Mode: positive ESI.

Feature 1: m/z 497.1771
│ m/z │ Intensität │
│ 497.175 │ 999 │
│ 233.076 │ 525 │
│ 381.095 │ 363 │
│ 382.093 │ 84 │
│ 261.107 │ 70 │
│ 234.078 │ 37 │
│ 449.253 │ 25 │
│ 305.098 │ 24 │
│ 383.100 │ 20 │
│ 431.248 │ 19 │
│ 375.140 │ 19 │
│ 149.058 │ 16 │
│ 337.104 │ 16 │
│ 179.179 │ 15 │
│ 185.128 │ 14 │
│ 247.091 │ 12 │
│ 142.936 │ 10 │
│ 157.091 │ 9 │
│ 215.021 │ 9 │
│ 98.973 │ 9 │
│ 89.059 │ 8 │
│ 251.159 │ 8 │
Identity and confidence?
Ion formula probably C25H30NaO9+. A better scan would help confirm this. Elutes at 5.9 min.

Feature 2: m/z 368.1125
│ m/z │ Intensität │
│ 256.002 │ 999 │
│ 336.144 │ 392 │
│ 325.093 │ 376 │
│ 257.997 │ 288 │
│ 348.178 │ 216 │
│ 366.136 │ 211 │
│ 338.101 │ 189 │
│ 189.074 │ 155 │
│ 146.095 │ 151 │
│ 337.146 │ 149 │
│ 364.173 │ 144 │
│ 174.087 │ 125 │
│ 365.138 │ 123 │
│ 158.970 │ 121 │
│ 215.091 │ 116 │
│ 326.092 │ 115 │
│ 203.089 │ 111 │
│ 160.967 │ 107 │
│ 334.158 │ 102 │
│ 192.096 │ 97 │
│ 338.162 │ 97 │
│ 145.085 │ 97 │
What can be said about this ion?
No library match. No formula scored well. Losses from the precursor: CH2O to 338.101. By mass alone: 174.087 C6H12N3O3+. Elutes at 5.8 min.

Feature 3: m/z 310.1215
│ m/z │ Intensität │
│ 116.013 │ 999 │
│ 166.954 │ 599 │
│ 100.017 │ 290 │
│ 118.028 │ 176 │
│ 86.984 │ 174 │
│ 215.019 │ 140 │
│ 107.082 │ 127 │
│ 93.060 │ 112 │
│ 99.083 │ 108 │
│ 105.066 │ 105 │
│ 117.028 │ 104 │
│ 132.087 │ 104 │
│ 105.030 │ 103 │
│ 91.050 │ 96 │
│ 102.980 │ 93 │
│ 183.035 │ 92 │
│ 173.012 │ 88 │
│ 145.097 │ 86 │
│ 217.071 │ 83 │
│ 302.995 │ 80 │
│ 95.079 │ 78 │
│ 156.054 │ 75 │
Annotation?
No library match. No formula scored well. Elutes at 5.3 min.

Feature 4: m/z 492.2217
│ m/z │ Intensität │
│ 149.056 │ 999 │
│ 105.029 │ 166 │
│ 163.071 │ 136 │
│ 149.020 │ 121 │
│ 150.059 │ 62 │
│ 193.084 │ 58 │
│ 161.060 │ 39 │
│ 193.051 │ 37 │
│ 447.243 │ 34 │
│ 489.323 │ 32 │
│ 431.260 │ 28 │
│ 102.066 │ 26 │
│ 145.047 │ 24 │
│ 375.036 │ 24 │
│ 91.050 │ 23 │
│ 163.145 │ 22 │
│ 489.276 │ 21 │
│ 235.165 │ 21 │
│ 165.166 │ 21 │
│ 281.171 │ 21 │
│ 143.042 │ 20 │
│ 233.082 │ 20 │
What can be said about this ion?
Ion formula probably C26H30N5O5+. Another ion of the same compound would help confirm this. Elutes at 5.9 min.

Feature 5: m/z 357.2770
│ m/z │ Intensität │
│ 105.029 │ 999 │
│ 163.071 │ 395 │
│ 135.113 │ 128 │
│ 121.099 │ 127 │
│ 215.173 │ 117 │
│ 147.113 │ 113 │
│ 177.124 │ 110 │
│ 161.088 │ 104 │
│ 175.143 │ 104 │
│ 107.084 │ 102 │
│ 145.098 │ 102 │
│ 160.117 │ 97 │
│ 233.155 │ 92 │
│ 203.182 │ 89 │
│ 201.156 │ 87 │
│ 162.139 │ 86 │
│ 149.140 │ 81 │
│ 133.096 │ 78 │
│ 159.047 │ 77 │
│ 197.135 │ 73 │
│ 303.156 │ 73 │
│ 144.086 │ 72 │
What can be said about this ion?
Ion formula probably C24H37O2+. A better scan would help confirm this. Much of the strong signal is not assigned to this ion. Elutes at 5.5 min.

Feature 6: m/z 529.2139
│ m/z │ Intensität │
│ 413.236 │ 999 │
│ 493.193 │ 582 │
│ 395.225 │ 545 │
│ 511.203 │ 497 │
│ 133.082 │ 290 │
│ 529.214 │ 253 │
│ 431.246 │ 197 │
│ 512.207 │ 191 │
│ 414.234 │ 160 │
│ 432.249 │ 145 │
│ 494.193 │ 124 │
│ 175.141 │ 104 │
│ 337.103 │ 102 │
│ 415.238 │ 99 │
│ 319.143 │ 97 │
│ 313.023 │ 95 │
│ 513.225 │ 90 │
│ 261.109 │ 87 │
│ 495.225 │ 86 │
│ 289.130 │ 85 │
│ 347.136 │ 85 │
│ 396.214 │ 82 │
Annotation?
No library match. No formula scored well. Losses from the precursor: H2O to 511.203, 2 H2O to 493.193. Elutes at 5.3 min.

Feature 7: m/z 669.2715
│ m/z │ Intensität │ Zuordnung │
│ 353.098 │ 999 │  │
│ 337.103 │ 767 │  │
│ 669.273 │ 674 │ C30H46NaO15+ (precursor) │
│ 609.247 │ 467 │ C28H42NaO13+ (loss of C2H4O2) │
│ 354.102 │ 310 │  │
│ 549.227 │ 272 │ C26H38NaO11+ (loss of C4H8O4) │
│ 489.205 │ 169 │  │
│ 610.247 │ 141 │  │
│ 550.234 │ 129 │  │
│ 338.107 │ 120 │  │
│ 169.099 │ 107 │  │
│ 227.137 │ 82 │  │
│ 228.147 │ 70 │  │
│ 365.135 │ 70 │  │
│ 429.175 │ 60 │ C20H29O10+ │
│ 611.254 │ 56 │  │
│ 490.213 │ 52 │  │
│ 133.082 │ 51 │  │
│ 245.144 │ 50 │  │
│ 177.107 │ 50 │  │
│ 89.055 │ 49 │  │
│ 105.066 │ 49 │  │
Identity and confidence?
Ion formula probably C30H46NaO15+. Elutes at 5.6 min.

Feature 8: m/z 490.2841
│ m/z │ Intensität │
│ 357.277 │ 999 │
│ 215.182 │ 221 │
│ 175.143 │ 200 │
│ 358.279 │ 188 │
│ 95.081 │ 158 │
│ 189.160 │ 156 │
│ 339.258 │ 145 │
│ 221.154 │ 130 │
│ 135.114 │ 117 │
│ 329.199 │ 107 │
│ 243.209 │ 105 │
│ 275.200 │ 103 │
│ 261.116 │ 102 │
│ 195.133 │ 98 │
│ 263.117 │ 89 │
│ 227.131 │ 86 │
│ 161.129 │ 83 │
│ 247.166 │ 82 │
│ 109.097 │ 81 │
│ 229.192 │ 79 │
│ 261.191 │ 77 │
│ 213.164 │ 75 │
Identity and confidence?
Ion formula probably C24H44NO7S+. A better scan would help confirm this. Much of the strong signal is not assigned to this ion. Elutes at 5.3 min.

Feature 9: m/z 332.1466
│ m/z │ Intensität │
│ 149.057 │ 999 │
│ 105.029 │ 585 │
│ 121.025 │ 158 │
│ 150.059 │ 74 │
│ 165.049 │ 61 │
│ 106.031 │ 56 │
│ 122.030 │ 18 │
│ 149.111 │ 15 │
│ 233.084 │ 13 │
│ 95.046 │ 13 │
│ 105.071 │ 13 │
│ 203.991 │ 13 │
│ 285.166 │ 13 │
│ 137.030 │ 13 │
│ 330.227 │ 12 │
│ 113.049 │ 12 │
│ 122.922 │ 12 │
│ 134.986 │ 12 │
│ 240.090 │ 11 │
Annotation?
The ion is C18H22NO5+. A better scan would help confirm this. Much of the strong signal is not assigned to this ion. Elutes at 5.5 min.

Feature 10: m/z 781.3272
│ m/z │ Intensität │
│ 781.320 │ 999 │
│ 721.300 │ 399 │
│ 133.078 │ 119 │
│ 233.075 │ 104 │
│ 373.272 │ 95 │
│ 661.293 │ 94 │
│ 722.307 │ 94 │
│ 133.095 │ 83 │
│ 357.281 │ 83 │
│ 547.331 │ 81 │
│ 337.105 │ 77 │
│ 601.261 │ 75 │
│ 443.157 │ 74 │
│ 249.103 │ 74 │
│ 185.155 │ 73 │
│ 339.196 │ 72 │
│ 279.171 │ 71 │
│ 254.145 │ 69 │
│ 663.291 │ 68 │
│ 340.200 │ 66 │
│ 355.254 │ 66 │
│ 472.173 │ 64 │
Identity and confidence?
Ion formula probably C36H54NaO17+. A better scan would help confirm this. Elutes at 5.9 min.

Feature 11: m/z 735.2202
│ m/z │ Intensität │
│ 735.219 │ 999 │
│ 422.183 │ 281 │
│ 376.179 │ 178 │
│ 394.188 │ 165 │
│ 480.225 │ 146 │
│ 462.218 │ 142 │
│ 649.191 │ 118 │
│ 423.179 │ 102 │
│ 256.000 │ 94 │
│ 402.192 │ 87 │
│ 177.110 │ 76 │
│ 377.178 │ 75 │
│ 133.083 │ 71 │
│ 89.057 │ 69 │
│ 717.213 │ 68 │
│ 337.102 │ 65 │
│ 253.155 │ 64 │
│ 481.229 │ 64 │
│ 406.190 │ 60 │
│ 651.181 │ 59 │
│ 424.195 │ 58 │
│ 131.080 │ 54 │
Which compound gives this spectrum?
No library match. No formula scored well. By mass alone: 131.080 C5H11N2O2+. Elutes at 5.8 min.

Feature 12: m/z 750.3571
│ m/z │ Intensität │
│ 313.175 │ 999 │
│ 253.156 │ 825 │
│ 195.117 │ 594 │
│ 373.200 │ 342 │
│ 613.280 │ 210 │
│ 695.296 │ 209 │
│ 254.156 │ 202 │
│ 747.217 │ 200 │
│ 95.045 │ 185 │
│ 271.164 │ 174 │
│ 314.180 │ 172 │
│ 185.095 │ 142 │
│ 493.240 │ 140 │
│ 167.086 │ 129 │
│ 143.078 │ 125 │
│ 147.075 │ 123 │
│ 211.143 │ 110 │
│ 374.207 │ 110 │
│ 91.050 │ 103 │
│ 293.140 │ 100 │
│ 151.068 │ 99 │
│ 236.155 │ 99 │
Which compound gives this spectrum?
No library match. No formula scored well. By mass alone: 167.086 C13H11+, 147.075 C5H11N2O3+. Elutes at 5.7 min.

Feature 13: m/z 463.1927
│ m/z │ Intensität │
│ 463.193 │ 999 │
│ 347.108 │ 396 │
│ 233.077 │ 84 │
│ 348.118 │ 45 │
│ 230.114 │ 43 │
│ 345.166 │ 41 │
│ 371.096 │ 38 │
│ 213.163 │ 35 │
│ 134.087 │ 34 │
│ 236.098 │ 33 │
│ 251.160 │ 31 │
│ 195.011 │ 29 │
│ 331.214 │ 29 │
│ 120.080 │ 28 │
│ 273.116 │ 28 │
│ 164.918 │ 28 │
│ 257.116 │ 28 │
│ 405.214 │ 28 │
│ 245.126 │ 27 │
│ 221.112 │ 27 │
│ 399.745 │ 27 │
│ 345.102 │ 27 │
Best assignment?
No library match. No formula scored well. By mass alone: 120.080 C8H10N+. Elutes at 5.6 min.

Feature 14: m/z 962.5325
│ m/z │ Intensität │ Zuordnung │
│ 357.278 │ 999 │ C24H37O2+ │
│ 392.313 │ 593 │ C24H42NO3+ │
│ 397.267 │ 245 │  │
│ 393.320 │ 190 │ C21H45O6+ │
│ 358.280 │ 156 │  │
│ 375.286 │ 117 │  │
│ 469.146 │ 103 │  │
│ 490.278 │ 75 │  │
│ 491.277 │ 51 │  │
│ 771.530 │ 51 │  │
│ 376.289 │ 49 │  │
│ 415.275 │ 39 │  │
│ 155.069 │ 38 │  │
│ 585.069 │ 36 │  │
│ 869.505 │ 36 │  │
│ 263.160 │ 34 │  │
│ 469.245 │ 32 │  │
│ 350.201 │ 30 │  │
│ 339.261 │ 29 │  │
│ 141.051 │ 27 │  │
│ 786.611 │ 27 │  │
│ 185.100 │ 27 │  │
What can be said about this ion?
Ion formula probably C48H84NO14S2+. Another ion of the same compound would help confirm this. Elutes at 5.4 min.

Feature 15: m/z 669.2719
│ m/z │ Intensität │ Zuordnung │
│ 353.099 │ 999 │  │
│ 669.271 │ 547 │ C30H46NaO15+ (precursor) │
│ 337.102 │ 537 │  │
│ 609.255 │ 411 │ C30H41O13+ (loss of H5NaO2) │
│ 354.101 │ 206 │  │
│ 610.258 │ 147 │  │
│ 549.226 │ 123 │  │
│ 338.108 │ 116 │  │
│ 429.184 │ 92 │  │
│ 365.137 │ 76 │ C22H21O5+ │
│ 133.084 │ 68 │  │
│ 177.108 │ 67 │  │
│ 227.142 │ 64 │ C16H19O+ │
│ 489.212 │ 63 │  │
│ 169.096 │ 61 │  │
│ 550.240 │ 59 │  │
│ 95.045 │ 48 │  │
│ 369.160 │ 47 │  │
│ 228.137 │ 44 │  │
│ 287.161 │ 40 │  │
│ 353.221 │ 37 │  │
│ 143.082 │ 33 │  │
Best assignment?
Ion formula probably C30H46NaO15+. Elutes at 5.5 min.

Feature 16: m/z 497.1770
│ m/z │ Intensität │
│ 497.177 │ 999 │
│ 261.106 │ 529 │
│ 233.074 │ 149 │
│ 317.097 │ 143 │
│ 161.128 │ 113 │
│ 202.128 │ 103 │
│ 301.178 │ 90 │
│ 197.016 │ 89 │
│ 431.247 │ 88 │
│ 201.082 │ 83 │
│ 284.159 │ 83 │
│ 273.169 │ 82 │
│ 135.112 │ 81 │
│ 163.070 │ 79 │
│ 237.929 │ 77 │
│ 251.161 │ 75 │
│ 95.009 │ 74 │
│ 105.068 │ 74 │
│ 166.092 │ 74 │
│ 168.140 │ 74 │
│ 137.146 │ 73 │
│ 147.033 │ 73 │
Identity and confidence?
Ion formula probably C25H30NaO9+. A better scan would help confirm this. Elutes at 5.8 min.

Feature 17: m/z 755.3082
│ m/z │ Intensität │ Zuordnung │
│ 755.307 │ 999 │ C34H52NaO17+ (precursor) │
│ 695.285 │ 460 │ C32H48NaO15+ (loss of C2H4O2) │
│ 635.268 │ 201 │  │
│ 696.286 │ 124 │  │
│ 575.243 │ 77 │ C28H40NaO11+ (loss of C6H12O6) │
│ 636.261 │ 71 │  │
│ 313.177 │ 44 │ C18H26NaO3+ │
│ 515.219 │ 40 │  │
│ 253.156 │ 38 │ C16H22NaO+ │
│ 254.159 │ 35 │  │
│ 249.145 │ 35 │ C13H22NaO3+ │
│ 117.067 │ 34 │  │
│ 233.152 │ 32 │ C15H21O2+ │
│ 195.122 │ 32 │ C8H19O5+ │
│ 516.221 │ 31 │  │
│ 641.246 │ 31 │  │
│ 155.074 │ 30 │  │
│ 271.167 │ 30 │  │
│ 473.177 │ 29 │ C23H30NaO9+ │
│ 312.176 │ 28 │  │
│ 107.043 │ 28 │  │
│ 204.135 │ 28 │  │
Best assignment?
Ion formula probably C34H52NaO17+. Elutes at 5.7 min.

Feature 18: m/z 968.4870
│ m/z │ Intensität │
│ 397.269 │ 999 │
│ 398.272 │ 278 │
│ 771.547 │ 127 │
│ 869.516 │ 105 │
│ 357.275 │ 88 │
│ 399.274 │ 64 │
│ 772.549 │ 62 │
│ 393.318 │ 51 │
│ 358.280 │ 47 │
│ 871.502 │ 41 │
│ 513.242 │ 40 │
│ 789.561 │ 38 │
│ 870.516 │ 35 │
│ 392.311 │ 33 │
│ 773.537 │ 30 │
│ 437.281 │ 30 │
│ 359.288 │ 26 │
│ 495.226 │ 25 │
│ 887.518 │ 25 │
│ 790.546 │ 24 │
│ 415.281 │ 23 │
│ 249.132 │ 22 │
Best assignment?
Ion formula probably C48H80NaO14S2+. The selected precursor is its M+1 isotope peak. Elutes at 5.4 min.

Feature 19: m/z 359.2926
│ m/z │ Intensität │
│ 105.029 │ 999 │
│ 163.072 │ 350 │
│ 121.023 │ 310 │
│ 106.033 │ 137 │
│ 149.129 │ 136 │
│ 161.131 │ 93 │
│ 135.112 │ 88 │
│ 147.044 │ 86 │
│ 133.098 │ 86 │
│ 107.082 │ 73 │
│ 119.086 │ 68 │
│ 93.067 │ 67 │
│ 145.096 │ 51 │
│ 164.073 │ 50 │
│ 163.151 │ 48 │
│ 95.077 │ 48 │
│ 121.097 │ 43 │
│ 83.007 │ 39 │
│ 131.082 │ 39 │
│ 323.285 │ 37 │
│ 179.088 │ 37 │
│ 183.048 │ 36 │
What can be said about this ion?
Ion formula probably C24H39O2+. Much of the strong signal is not assigned to this ion. Elutes at 6.0 min.

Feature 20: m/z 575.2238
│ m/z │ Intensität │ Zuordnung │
│ 337.102 │ 999 │ C18H18NaO5+ │
│ 261.108 │ 787 │ C13H18NaO4+ │
│ 365.132 │ 511 │  │
│ 338.107 │ 269 │  │
│ 366.137 │ 80 │  │
│ 262.104 │ 73 │  │
│ 133.082 │ 59 │  │
│ 263.115 │ 39 │  │
│ 387.200 │ 39 │  │
│ 213.160 │ 35 │  │
│ 228.130 │ 32 │  │
│ 177.106 │ 31 │  │
│ 391.192 │ 29 │  │
│ 174.070 │ 29 │  │
│ 539.273 │ 28 │  │
│ 415.224 │ 27 │  │
│ 111.118 │ 27 │  │
│ 310.189 │ 27 │  │
│ 131.061 │ 25 │  │
│ 119.065 │ 24 │  │
│ 265.170 │ 23 │  │
│ 337.242 │ 23 │  │
What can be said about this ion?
C31H36NaO9+; most likely C31H36O9 as [M+Na]+. No structure assigned. Elutes at 5.8 min.

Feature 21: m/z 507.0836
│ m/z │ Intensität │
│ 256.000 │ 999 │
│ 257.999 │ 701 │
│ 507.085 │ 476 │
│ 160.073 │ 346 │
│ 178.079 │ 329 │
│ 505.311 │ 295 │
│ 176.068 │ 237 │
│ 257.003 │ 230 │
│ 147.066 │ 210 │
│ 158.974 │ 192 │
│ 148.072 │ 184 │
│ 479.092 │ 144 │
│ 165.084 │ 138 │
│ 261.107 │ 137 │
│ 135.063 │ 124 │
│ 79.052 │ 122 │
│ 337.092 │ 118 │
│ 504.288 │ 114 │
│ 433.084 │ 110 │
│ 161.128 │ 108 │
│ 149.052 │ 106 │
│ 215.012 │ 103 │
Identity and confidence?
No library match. No formula scored well. Losses from the precursor: C2H2O3 to 433.084. By mass alone: 161.128 C7H17N2O2+. Elutes at 5.4 min.

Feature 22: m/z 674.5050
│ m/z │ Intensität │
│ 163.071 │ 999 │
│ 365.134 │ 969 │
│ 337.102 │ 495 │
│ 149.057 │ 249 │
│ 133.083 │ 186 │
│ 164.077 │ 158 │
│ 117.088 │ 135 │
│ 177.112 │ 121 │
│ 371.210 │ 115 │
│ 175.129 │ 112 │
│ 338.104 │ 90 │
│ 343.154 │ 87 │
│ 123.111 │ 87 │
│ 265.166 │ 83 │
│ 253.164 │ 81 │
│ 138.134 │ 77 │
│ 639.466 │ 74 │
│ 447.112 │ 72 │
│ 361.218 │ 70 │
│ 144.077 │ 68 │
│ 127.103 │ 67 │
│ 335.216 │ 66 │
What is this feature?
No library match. No formula scored well. Elutes at 5.8 min.

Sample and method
Species: Homo sapiens
Acquired on: maXis
Study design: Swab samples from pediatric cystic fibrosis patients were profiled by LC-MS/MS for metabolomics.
Clinical group: pediatric cystic fibrosis
Method: maXis LC-MS/MS
Data set: Pediatric CF samples
